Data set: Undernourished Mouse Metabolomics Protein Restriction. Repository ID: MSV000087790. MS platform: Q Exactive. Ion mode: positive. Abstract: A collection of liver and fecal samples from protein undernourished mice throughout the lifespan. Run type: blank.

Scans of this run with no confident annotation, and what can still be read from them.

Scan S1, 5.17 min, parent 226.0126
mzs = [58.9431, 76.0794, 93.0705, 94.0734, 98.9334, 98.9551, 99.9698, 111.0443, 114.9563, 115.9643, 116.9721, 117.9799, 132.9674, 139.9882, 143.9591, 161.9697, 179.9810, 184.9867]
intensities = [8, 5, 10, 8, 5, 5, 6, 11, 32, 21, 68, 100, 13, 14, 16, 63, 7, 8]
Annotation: Likely inorganic or metal-containing ion.

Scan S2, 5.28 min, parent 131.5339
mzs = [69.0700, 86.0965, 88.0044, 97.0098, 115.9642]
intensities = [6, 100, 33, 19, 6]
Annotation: No confident match or formula.

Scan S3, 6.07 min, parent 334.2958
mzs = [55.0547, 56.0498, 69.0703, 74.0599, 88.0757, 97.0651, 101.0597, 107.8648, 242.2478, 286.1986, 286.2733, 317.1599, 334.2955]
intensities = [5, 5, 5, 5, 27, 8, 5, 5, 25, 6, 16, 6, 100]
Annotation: Likely formula C18H39NO4 ([M+H]+, ion C18H40NO4+).
Possible structures for C18H36O4 [M+NH4]+ (probability): 9,10-Dihydroxystearic acid, CCCCCCCCC(O)C(O)CCCCCCCC(=O)O: 15%; something else: 85%

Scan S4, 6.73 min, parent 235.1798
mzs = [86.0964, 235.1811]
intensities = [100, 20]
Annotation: Ion formula probably C14H23N2O+.

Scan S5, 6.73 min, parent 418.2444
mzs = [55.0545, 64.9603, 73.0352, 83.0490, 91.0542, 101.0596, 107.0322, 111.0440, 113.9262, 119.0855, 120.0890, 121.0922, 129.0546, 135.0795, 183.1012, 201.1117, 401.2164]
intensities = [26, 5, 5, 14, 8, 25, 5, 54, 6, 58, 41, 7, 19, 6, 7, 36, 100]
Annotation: Tentatively (AA-BD)2 cylic, O=C1CCCCC(=O)OCCCCOC(=O)CCCCC(=O)OCCCCO1 (C20H32O8, [M+NH4]+).
Possible structures for C20H32O8 [M+NH4]+ (probability): (AA-BD)2 cylic, O=C1CCCCC(=O)OCCCCOC(=O)CCCCC(=O)OCCCCO1: 60%; CC1OC(=O)CCCCC(=O)OC(C)C(C)OC(=O)CCCCC(=O)OC1C (in silico): 3%; something else: 37%

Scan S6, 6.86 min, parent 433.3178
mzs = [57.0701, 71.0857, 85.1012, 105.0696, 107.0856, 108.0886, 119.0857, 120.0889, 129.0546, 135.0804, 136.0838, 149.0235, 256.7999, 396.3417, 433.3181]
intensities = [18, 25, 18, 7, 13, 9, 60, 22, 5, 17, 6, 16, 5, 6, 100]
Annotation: Formula candidates: C24H41N4O3+ (85% of fragment height). Small ions: 119.0857 C9H11+, 107.0856 C8H11+, 85.1012 C6H13+, 71.0857 C5H11+, 57.0701 C4H9+.

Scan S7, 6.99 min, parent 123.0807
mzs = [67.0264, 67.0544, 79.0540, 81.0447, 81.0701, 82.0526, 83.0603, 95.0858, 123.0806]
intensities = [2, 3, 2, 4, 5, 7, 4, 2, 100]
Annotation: Composition C8H11O+; not identified further.

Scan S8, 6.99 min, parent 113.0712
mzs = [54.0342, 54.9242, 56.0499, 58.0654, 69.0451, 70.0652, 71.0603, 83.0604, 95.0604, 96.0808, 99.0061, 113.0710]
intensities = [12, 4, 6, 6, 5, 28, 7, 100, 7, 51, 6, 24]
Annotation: Likely formula C5H8N2O ([M+H]+, ion C5H9N2O+).

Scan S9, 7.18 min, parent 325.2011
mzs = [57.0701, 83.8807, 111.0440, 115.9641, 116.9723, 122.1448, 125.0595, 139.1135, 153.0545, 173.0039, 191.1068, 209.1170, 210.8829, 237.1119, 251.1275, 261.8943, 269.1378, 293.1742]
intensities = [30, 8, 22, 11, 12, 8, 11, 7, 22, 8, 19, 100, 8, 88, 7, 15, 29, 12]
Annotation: Likely formula C18H28O5 ([M+H]+, ion C18H29O5+).

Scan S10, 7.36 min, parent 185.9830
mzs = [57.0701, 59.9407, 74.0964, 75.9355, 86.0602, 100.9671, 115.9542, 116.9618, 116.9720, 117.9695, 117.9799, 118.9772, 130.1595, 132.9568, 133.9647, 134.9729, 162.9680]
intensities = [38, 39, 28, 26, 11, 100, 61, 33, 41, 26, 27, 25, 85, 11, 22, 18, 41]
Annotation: Likely inorganic or metal-containing ion.

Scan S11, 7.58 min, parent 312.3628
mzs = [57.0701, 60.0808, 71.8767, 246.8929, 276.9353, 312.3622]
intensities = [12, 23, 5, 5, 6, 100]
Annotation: Composition C21H46N+; not identified further.
Possible structures for C21H46N [M]+ (probability): trimethyl(octadecyl)azanium, CCCCCCCCCCCCCCCCCC[N+](C)(C)C: 30%; something else: 70%

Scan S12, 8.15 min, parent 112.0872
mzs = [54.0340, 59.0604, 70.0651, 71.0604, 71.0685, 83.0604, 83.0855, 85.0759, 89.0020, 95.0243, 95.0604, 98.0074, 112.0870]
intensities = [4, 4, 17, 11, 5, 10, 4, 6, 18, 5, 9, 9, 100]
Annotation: Mass differences fit NH3 to 95.0604, HCN to 85.0759. Small ions: 95.0604 C5H7N2+, 85.0759 C4H9N2+, 83.0604 C4H7N2+, 71.0604 C3H7N2+, 70.0651 C4H8N+.

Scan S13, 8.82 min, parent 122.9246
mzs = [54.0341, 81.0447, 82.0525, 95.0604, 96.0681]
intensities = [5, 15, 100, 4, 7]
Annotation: No annotation.

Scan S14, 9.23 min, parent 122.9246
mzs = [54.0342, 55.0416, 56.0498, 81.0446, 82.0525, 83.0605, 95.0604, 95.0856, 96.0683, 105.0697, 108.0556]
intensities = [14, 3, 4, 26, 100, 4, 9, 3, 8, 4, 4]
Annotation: No confident match or formula.

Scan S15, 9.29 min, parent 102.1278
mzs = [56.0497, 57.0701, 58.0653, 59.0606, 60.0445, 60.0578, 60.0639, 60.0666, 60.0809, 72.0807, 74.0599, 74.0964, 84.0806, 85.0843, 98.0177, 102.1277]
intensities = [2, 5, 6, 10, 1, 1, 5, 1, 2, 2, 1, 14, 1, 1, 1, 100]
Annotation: Tentatively Triethylamine, CCN(CC)CC (C6H15N, [M+H]+). Likely class: Organonitrogen compounds.
Possible structures for C6H15N [M+H]+ (probability): Triethylamine, CCN(CC)CC: 60%; N,N-dimethylbutylamine, CCCCN(C)C: 4%; hexylamine, CCCCCCN: 3%; something else: 33%
